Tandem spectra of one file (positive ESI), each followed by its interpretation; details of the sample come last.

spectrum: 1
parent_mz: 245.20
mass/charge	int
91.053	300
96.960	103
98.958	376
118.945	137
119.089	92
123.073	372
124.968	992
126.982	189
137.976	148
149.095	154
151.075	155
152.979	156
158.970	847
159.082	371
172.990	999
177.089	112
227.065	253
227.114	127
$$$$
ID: Likely inorganic or metal-containing ion. This scan alone may not settle the call. Retention time: 5.6 min.

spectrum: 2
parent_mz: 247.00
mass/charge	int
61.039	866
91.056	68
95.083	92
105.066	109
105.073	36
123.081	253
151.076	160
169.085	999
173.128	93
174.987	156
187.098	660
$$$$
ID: Likely inorganic or metal-containing ion. This scan alone may not settle the call. Retention time: 5.6 min.

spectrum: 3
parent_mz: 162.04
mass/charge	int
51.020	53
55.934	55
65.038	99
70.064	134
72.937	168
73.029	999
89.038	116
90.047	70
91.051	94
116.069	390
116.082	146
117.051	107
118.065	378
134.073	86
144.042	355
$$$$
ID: No confident match or formula. Retention time: 5.6 min.

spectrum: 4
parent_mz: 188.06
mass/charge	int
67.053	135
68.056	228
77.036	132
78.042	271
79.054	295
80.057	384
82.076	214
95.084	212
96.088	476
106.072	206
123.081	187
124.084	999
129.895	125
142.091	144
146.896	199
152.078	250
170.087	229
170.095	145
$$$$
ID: Likely inorganic or metal-containing ion. This scan alone may not settle the call. Retention time: 5.6 min.

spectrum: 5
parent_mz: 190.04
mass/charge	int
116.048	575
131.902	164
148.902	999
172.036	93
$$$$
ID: Likely inorganic or metal-containing ion. This scan alone may not settle the call. Retention time: 5.6 min.

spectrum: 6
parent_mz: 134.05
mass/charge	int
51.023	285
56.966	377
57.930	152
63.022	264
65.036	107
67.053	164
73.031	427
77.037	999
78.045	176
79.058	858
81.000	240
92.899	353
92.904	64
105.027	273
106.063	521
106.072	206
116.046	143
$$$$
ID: Likely inorganic or metal-containing ion. This scan alone may not settle the call. Retention time: 5.6 min.

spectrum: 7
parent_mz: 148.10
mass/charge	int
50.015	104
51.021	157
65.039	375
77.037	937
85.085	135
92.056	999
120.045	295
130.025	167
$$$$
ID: Likely inorganic or metal-containing ion. This scan alone may not settle the call. Retention time: 5.6 min.

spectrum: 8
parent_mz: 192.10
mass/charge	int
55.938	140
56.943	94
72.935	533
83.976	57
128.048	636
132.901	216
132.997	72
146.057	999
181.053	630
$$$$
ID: Likely inorganic or metal-containing ion. This scan alone may not settle the call. Retention time: 5.6 min.

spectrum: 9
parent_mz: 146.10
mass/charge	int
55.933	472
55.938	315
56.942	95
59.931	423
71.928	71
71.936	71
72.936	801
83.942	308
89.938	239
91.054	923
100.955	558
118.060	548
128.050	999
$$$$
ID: Likely inorganic or metal-containing ion. This scan alone may not settle the call. The spectrum may be mixed. Retention time: 5.6 min.

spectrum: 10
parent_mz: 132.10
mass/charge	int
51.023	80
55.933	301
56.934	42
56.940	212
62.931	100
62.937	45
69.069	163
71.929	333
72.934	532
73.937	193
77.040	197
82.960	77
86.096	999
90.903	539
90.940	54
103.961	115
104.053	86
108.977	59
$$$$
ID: Fragments with one fitting formula: 86.096 C5H12N+, 69.069 C5H9+. The spectrum may be mixed. Retention time: 5.6 min.

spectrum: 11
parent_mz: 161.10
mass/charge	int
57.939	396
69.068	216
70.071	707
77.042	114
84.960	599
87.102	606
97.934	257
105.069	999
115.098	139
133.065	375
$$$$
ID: Likely inorganic or metal-containing ion. This scan alone may not settle the call. Retention time: 5.6 min.

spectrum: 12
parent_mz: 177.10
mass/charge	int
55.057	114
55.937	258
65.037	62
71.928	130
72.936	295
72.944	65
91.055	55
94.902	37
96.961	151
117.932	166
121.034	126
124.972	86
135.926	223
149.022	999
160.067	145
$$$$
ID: Likely inorganic or metal-containing ion. This scan alone may not settle the call. Retention time: 5.6 min.

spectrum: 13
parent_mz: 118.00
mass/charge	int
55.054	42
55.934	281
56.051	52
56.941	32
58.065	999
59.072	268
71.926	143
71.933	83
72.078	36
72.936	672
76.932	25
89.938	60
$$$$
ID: Likely inorganic or metal-containing ion. Retention time: 5.6 min.

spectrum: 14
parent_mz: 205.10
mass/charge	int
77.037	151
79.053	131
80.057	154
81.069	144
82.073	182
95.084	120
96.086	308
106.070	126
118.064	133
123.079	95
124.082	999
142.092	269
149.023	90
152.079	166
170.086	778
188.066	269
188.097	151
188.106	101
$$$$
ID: Likely inorganic or metal-containing ion. This scan alone may not settle the call. Retention time: 5.6 min.

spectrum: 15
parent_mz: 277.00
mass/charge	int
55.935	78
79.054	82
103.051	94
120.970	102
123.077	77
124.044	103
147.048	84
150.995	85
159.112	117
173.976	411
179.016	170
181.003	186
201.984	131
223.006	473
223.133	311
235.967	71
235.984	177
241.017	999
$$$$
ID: Likely inorganic or metal-containing ion. This scan alone may not settle the call. Retention time: 5.6 min.

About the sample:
Sample origin: Mus musculus
Instrument: ABI Sciex 5600 TripleTOF
Material: serum
Treatment: none (chow diet)
Genotype: wild type
This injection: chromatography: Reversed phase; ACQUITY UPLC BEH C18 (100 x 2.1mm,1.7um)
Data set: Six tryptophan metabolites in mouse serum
